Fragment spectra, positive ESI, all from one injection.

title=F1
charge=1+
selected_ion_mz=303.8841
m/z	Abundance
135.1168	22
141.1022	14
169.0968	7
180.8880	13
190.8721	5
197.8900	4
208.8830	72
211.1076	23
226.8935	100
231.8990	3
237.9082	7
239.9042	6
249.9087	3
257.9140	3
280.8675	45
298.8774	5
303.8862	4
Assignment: Likely inorganic or metal-containing ion. Estimated probability 0.80. Eluted at 4.6 min.

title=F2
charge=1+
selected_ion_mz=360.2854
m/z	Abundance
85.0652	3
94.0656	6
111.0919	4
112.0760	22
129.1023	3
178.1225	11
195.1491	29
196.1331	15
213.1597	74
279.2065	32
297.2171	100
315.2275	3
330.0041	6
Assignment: Best ion formula, uncertain: C18H38N3O4+. Estimated probability 0.81. Eluted at 4.2 min.
Peak formulas, by exact mass: 297.2171: C16H29N2O3+ (loss of C2H9NO); 279.2065: C16H27N2O2+ (loss of C2H11NO2); 213.1597: C11H21N2O2+; 196.1331: C11H18NO2+; 195.1491: C11H19N2O+; 178.1225: C11H16NO+; 112.0760: C6H10NO+; 111.0919: C6H11N2+; 94.0656: C6H8N+

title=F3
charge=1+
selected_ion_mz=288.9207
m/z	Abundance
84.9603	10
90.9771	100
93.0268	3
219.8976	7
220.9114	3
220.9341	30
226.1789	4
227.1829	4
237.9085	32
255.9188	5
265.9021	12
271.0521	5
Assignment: Likely inorganic or metal-containing ion. Estimated probability 0.80. Eluted at 4.7 min.

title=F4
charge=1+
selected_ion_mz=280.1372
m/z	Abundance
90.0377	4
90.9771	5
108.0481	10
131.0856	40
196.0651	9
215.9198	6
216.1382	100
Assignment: Likely formula C15H21NO2S ([M+H]+, ion C15H22NO2S+). Estimated probability 0.78. Eluted at 4.7 min.
Peak formulas, by exact mass: 216.1382: C14H18NO+ (loss of CH4OS); 131.0856: C10H11+; 108.0481: C3H10NOS+; 90.0377: C3H8NS+

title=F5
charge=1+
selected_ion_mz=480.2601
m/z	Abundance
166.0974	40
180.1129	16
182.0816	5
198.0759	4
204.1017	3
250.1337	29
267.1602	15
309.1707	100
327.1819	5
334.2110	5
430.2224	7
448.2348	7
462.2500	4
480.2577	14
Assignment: Best ion formula, uncertain: C26H34N5O4+. Estimated probability 0.81. Eluted at 4.4 min.
Peak formulas, by exact mass: 480.2577: precursor; 462.2500: C26H32N5O3+ (loss of H2O); 448.2348: C25H30N5O3+ (loss of CH4O); 430.2224: C25H28N5O2+ (loss of CH6O2); 327.1819: C18H23N4O2+; 309.1707: C18H21N4O+; 250.1337: C16H16N3+; 182.0816: C9H12NO3+; 180.1129: C9H14N3O+; 166.0974: C8H12N3O+

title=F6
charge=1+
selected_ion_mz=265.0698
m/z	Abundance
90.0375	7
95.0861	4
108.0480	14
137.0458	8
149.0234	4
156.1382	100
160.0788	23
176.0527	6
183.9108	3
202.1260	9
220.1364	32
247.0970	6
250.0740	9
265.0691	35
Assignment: Ion formula C12H10N4NaO2+; adduct and structure open. This ion alone may not settle the call. Much of the strong signal is not assigned to this ion. Eluted at 4.1 min.

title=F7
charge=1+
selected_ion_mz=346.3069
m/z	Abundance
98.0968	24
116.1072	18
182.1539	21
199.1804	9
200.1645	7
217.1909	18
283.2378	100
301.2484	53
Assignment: Precursor loses C2H7N to 301.2484. Candidate ion formulas, none certain: C18H40N3O3+, score 0.71. If right, neutral C18H39N3O3, [M+H]+. If C18H40N3O3+: assigned ions: 301.2484 C16H33N2O3+, 283.2378 C16H31N2O2+, 217.1909 C11H25N2O2+, 200.1645 C11H22NO2+, 199.1804 C11H23N2O+, 182.1539 C11H20NO+, 116.1072 C6H14NO+, 98.0968 C6H12N+. Eluted at 4.2 min.

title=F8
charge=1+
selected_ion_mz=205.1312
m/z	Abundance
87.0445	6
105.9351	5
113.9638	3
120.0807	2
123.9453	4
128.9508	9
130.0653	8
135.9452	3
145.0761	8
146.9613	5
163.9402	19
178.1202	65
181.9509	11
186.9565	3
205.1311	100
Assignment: Likely inorganic or metal-containing ion. Estimated probability 0.80. Eluted at 4.5 min.

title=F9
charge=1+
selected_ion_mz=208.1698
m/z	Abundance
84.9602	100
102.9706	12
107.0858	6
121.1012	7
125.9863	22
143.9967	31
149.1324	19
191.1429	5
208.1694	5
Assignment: Best ion formula, uncertain: C13H22NO+. A better scan would help confirm this. Much of the strong signal is not assigned to this ion. Eluted at 4.8 min.

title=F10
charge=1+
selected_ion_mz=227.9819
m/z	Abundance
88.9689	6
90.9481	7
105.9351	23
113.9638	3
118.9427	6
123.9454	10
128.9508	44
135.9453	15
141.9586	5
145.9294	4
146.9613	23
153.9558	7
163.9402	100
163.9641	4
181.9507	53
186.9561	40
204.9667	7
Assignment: Likely inorganic or metal-containing ion. Estimated probability 0.80. Eluted at 4.3 min.

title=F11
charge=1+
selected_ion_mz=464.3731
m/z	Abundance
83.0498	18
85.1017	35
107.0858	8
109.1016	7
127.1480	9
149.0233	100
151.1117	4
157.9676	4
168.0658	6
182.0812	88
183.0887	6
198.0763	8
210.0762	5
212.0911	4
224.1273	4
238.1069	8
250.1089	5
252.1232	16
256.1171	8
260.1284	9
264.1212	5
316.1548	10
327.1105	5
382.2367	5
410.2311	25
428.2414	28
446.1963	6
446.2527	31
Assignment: Best ion formula, uncertain: C28H50NO4+. Likely class: Benzene and substituted derivatives. Estimated probability 0.86. Eluted at 4.8 min.
Peak formulas, by exact mass: 252.1232: C13H18NO4+; 238.1069: C12H16NO4+; 212.0911: C10H14NO4+; 210.0762: C10H12NO4+; 198.0763: C9H12NO4+; 182.0812: C9H12NO3+; 168.0658: C8H10NO3+; 149.0233: C8H5O3+; 127.1480: C9H19+; 109.1016: C8H13+; 107.0858: C8H11+; 85.1017: C6H13+; 83.0498: C5H7O+

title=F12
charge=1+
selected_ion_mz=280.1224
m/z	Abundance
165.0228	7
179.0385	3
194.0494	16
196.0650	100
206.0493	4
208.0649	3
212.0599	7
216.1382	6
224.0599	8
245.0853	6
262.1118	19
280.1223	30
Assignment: Best ion formula, uncertain: C12H18N5OS+. Estimated probability 0.67. Eluted at 4.4 min.
Peak formulas, by exact mass: 280.1223: precursor; 262.1118: C12H16N5S+ (loss of H2O); 245.0853: C12H13N4S+ (loss of H2O + NH3); 224.0599: C8H10N5OS+ (loss of C4H8); 212.0599: C7H10N5OS+ (loss of C5H8); 206.0493: C8H8N5S+ (loss of C4H10O); 196.0650: C7H10N5S+ (loss of C5H8O); 194.0494: C7H8N5S+ (loss of C5H10O); 165.0228: C6H5N4S+
Possible structures for C12H17N5OS [M+H]+ (probability): CSc1nc(N(C)CC=C(C)CO)c2[nH]cnc2n1 (in silico) (17%); something else (83%)

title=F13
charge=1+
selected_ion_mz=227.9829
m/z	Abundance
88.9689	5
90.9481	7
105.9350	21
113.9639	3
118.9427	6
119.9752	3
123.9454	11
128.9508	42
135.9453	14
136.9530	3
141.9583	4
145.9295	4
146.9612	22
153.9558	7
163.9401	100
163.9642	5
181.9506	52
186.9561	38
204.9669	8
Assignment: Likely inorganic or metal-containing ion. Estimated probability 0.80. Eluted at 4.8 min.

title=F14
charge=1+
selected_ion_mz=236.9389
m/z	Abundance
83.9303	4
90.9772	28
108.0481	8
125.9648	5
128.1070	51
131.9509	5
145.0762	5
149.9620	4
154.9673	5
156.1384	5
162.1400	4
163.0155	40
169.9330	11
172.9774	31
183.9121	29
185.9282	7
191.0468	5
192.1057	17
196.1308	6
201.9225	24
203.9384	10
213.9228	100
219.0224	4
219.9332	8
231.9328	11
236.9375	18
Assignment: Likely inorganic or metal-containing ion. Estimated probability 0.80. Eluted at 4.1 min.

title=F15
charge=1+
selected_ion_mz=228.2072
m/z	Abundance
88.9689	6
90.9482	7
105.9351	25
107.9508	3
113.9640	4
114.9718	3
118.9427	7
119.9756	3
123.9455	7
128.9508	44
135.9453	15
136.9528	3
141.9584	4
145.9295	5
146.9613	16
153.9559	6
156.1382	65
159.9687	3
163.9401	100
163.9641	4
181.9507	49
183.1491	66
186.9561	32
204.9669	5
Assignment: Likely inorganic or metal-containing ion. Estimated probability 0.80. Eluted at 4.5 min.

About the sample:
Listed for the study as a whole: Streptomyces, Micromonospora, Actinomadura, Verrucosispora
Instrument: Q Exactive
Study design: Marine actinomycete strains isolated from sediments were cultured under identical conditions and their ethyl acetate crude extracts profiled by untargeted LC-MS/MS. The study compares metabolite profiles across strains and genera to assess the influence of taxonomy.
Extract: ethyl acetate
Medium: medium A1
Method: Q Exactive, C18, positive mode
Material: bacterial culture crude extract
Strain: PTE-061
Time: 7 days
Title: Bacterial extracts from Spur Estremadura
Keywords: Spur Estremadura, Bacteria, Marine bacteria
